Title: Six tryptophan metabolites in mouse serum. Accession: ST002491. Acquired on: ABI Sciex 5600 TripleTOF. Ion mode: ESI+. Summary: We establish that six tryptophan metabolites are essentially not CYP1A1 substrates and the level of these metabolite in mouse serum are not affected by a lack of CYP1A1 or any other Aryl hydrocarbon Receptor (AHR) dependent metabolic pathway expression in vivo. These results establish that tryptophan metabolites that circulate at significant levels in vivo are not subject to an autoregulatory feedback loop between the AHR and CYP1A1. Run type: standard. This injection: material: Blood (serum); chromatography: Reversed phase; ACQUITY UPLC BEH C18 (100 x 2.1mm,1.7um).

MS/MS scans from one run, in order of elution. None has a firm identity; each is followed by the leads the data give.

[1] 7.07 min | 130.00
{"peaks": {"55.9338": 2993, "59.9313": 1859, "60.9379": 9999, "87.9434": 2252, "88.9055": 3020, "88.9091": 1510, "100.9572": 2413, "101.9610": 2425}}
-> Likely inorganic or metal-containing ion. Confidence 0.80.

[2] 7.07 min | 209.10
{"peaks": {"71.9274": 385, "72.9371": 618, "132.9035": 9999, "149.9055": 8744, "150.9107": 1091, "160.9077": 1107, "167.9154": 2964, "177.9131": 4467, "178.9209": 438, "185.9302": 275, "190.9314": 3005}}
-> Likely inorganic or metal-containing ion. Confidence 0.80.

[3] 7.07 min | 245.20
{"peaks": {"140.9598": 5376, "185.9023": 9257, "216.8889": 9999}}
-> Likely inorganic or metal-containing ion. This scan alone may not settle the call. Confidence 0.78.

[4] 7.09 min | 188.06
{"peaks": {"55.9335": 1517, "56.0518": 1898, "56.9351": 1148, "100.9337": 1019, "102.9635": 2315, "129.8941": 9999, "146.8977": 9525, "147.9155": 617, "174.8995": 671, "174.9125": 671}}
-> Likely inorganic or metal-containing ion. Confidence 0.80.

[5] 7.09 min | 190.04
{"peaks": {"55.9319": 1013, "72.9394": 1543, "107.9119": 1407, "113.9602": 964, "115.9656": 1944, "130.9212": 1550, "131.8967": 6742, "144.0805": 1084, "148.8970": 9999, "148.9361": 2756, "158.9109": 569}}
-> Likely inorganic or metal-containing ion. Confidence 0.80.

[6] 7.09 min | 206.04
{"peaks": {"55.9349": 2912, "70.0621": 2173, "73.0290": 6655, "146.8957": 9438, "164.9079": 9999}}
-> Likely inorganic or metal-containing ion. Confidence 0.80.

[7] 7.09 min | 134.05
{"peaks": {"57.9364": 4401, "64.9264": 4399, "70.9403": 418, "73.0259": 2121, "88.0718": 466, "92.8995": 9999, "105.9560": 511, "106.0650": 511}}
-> Likely inorganic or metal-containing ion. Confidence 0.80.

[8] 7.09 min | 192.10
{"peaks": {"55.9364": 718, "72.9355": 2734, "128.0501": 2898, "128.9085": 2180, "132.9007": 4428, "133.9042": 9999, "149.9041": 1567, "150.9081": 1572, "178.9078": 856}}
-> Likely inorganic or metal-containing ion. Confidence 0.80.

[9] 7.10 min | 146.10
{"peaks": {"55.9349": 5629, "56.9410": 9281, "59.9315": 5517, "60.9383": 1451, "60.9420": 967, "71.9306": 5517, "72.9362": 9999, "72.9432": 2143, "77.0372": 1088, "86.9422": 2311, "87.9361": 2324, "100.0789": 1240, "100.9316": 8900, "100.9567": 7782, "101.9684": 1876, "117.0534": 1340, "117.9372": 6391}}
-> Likely inorganic or metal-containing ion. Confidence 0.80.

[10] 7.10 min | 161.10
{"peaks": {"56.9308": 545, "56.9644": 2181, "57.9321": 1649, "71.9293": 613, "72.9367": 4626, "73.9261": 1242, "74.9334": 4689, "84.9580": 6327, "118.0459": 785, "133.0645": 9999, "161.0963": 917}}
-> Likely inorganic or metal-containing ion. This scan alone may not settle the call. Confidence 0.78.

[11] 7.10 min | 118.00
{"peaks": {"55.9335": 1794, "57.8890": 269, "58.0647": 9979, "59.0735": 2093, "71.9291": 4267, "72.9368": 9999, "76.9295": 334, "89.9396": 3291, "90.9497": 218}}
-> Likely inorganic or metal-containing ion. Confidence 0.80.

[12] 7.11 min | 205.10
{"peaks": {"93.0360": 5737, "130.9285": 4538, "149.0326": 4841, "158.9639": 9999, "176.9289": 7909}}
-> Likely inorganic or metal-containing ion. This scan alone may not settle the call. Confidence 0.78.

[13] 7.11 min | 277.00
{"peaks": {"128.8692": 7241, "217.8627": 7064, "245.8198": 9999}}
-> Likely inorganic or metal-containing ion. This scan alone may not settle the call. Confidence 0.78.

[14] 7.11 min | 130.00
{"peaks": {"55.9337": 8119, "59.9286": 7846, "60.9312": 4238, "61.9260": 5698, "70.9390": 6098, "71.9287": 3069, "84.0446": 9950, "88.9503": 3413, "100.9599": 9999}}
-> Likely inorganic or metal-containing ion. Confidence 0.80.

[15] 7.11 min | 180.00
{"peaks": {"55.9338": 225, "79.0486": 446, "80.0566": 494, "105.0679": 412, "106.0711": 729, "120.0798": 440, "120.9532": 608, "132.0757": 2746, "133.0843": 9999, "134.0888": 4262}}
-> Likely inorganic or metal-containing ion. This scan alone may not settle the call. Confidence 0.78.

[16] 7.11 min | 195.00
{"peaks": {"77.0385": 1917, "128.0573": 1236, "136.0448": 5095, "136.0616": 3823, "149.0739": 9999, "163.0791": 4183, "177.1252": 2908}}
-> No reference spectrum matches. No confident formula.
